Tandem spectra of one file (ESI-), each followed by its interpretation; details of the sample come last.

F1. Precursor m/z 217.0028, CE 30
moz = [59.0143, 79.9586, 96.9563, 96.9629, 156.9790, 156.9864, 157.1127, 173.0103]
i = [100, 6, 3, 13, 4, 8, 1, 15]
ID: Formula candidates: C4H11O6P2-, score 0.31. Fragments with one fitting formula: 59.0143 C2H3O2-. RT = 2.1 min

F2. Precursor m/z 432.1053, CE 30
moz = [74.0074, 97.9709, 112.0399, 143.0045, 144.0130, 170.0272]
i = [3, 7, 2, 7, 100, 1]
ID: Formula candidates: C20H22N3O4S2-, score 0.40; C16H22N3O9S-, score 0.11. RT = 1.9 min

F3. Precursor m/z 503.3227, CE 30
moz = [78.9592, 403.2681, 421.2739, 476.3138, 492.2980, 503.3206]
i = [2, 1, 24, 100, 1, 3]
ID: Formula candidates: C27H43N4O5-, score 0.08. Mass differences fit HCN to 476.3138. RT = 2.0 min

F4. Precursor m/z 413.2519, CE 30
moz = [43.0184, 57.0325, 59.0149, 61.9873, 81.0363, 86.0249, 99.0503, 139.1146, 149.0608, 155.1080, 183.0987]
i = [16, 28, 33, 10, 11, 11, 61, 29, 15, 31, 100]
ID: Best ion formula, uncertain: C22H37O7-. Another ion of the same compound would help confirm this. Much of the strong signal is not assigned to this ion. The spectrum may be mixed. RT = 1.9 min

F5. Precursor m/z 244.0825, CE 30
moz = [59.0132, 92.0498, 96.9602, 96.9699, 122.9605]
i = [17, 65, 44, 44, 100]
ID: Best ion formula, uncertain: C10H14NO6-. Another ion of the same compound would help confirm this. Much of the strong signal is not assigned to this ion. RT = 1.9 min

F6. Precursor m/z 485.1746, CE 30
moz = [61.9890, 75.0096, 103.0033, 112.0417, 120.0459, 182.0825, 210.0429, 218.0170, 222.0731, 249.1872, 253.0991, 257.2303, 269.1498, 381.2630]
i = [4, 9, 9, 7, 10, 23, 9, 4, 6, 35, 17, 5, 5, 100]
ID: Fragments with one fitting formula: 112.0417 C5H6NO2-, 103.0033 C3H3O4-, 75.0096 C2H3O3-. RT = 1.9 min

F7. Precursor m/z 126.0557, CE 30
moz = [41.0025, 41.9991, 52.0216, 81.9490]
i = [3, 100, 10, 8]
annotation = ["", "CNO- (C5H8O lost)", "", ""]
ID: Best ion formula, uncertain: C6H8NO2-. Estimated probability 0.83. RT = 2.0 min

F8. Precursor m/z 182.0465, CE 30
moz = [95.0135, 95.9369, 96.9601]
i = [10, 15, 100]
annotation = ["C5H3O2- (H9NO2S lost)", "", "HO4S- (C5H11N lost)"]
ID: C5H12NO4S-; most likely C5H13NO4S as [M-H]-. No structure assigned. This scan alone may not settle the call. Estimated probability 0.83. RT = 1.9 min

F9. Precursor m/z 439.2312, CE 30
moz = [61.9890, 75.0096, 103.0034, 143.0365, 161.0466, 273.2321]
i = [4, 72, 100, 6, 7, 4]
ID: Fragments with one fitting formula: 103.0034 C3H3O4-, 75.0096 C2H3O3-. RT = 1.9 min

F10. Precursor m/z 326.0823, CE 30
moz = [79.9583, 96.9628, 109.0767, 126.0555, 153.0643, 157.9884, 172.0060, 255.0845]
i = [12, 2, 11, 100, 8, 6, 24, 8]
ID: Formula candidates: C13H16N3O5S-, score 0.23; C14H18ClN3O2P-, score 0.11. RT = 2.0 min

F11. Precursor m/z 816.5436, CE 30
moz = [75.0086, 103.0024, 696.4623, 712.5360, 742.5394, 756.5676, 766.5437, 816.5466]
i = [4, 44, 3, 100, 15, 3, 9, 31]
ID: Mass differences fit C2H2O3 to 742.5394. Fragments with one fitting formula: 103.0024 C3H3O4-. RT = 1.9 min

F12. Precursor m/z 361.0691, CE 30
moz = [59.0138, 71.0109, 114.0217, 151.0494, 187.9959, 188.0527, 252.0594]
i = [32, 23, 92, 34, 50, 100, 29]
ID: Fragments with one fitting formula: 59.0138 C2H3O2-. RT = 2.0 min

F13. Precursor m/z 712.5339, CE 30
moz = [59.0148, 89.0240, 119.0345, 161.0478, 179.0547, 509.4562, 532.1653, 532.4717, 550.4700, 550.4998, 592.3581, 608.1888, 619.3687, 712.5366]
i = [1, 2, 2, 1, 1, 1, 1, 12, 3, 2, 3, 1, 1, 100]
annotation = ["C2H3O2-", "C3H5O3-", "C4H7O4-", "", "C6H11O6-", "C32H61O4-", "", "C34H62NO3-", "C30H64NO7-", "C38H64NO-", "", "", "", "C40H74NO9- precursor"]
ID: Likely the lipid HexCer 34:2;O3 (C40H75NO9, [M-H]-). This scan alone may not settle the call. Estimated probability 0.77. RT = 1.9 min

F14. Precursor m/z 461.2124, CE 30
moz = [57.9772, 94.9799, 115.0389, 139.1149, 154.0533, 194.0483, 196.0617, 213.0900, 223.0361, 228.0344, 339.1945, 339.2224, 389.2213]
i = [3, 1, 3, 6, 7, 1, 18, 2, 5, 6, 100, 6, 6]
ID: Formula candidates: C20H33N2O10-, score 0.21. RT = 1.9 min

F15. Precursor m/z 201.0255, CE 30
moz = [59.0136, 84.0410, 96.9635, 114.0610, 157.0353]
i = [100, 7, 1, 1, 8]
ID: No annotation. RT = 2.1 min

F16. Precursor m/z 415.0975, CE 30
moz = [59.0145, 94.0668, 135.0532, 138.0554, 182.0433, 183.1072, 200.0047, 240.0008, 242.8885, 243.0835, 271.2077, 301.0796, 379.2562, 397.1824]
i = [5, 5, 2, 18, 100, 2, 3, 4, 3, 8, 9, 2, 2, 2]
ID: Formula candidates: C16H19N2O11-, score 0.36. The spectrum may be mixed. RT = 1.9 min

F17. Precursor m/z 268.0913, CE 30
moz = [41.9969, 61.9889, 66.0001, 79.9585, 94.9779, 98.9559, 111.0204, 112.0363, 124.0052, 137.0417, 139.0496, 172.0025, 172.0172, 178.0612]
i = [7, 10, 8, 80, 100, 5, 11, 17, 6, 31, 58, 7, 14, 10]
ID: Composition C11H14N3O5-; not identified further. This scan alone may not settle the call. Much of the strong signal is not assigned to this ion. RT = 2.1 min

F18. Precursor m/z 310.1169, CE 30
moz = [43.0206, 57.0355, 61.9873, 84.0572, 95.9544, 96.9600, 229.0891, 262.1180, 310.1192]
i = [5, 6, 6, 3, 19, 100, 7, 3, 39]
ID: Fragments with one fitting formula: 57.0355 C3H5O-, 43.0206 C2H3O-. RT = 2.0 min

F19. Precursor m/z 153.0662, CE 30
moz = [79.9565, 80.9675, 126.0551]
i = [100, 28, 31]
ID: Best ion formula, uncertain: C7H9N2O2-. This scan alone may not settle the call. Much of the strong signal is not assigned to this ion. RT = 1.9 min

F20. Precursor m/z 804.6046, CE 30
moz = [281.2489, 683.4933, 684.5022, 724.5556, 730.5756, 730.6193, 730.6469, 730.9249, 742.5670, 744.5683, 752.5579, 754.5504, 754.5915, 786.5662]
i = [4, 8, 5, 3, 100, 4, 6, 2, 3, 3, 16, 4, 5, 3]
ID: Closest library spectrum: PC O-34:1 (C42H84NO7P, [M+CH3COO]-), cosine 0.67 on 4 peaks; too weak to name it. RT = 2.0 min

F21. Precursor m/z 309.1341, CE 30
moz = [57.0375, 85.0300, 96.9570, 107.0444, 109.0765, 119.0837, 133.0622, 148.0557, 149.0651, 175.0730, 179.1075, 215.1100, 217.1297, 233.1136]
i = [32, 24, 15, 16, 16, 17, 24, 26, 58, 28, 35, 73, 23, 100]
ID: C16H21O6-; most likely C16H22O6 as [M-H]-. No structure assigned. Much of the strong signal is not assigned to this ion. RT = 2.0 min

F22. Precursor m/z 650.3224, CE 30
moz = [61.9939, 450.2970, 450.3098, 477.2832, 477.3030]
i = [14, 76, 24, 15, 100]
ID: Formula candidates: C37H49NO7P-, score 0.13. RT = 2.0 min

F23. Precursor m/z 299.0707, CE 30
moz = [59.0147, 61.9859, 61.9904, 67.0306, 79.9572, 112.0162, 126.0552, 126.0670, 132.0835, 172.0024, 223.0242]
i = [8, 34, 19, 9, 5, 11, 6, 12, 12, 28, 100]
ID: Fragments with one fitting formula: 67.0306 C3H3N2-, 59.0147 C2H3O2-. RT = 2.0 min

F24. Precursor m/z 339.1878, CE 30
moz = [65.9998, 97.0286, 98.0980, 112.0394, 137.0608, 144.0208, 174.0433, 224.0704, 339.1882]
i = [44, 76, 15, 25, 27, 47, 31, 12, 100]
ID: Formula candidates: C17H27N2O5-, score 0.19. Fragments with one fitting formula: 98.0980 C6H12N-. The spectrum may be mixed. RT = 1.9 min

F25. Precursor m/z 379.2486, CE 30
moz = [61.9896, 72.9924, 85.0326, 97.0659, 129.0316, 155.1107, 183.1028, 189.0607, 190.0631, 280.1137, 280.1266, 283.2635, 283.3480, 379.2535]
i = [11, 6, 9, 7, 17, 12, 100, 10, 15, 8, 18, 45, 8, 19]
annotation = ["", "C2HO3-", "", "C6H9O-", "", "", "C10H15O3-", "", "", "", "", "", "", ""]
ID: Best ion formula, uncertain: C22H35O5-. Estimated probability 0.79. RT = 2.0 min

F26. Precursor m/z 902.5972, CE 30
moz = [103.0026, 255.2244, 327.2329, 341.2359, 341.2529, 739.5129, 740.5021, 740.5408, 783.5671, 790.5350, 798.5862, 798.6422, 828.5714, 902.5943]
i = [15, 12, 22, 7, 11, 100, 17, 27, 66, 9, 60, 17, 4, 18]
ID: Mass differences fit C6H10O5 to 740.5408. Fragments with one fitting formula: 103.0026 C3H3O4-. RT = 1.9 min

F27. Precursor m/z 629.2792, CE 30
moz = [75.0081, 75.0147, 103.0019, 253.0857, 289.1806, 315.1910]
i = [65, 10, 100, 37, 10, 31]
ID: Fragments with one fitting formula: 103.0019 C3H3O4-, 75.0081 C2H3O3-. RT = 1.9 min

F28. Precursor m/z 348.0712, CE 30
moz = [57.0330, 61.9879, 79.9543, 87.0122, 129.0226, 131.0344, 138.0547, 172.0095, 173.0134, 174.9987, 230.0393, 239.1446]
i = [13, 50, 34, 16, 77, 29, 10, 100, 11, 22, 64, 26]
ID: Fragments with one fitting formula: 57.0330 C3H5O-. RT = 2.0 min

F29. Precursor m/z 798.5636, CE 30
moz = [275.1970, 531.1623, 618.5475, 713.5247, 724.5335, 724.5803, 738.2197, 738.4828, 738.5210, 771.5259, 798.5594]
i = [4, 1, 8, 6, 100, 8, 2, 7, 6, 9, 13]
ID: Composition C44H81NO9P-; not identified further. This scan alone may not settle the call. RT = 2.0 min

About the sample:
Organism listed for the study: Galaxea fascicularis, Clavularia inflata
Instrument: ABI Sciex 6600 TripleTOF
Preparation in this study: Frozen holobiont ground, extracted with methanol/acetonitrile/water (2:2:1), dried, reconstituted in acetonitrile/water; HILIC (BEH Amide) LC-MS/MS on TripleTOF 6600, IDA, positive and negative modes.
Run details: material: whole coral holobiont; method: HILIC, negative mode; time: 72 h; treatment: control (27 °C); chromatography: HILIC; ACQUITY UPLC BEH Amide (100 x 2.1mm,1.7um)
Project: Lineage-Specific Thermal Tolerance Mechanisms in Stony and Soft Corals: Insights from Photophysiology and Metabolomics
